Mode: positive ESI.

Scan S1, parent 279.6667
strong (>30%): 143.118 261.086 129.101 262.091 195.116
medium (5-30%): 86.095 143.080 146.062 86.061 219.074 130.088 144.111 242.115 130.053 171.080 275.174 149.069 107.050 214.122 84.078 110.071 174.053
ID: Formula: undetermined. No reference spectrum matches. It comes off at 0.5 min.

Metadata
Species named by the depositors: Homo sapiens
Instrument: maXis
Sample metadata: medium: brain heart infusion broth; setting: aerobic; method: C18 reverse phase, positive ESI, maXis Impact HD; strain: Staphylococcus caprae C87; extract: SPE, 100% methanol elution; material: culture supernatant
Dataset: HMP cultures full set
Repository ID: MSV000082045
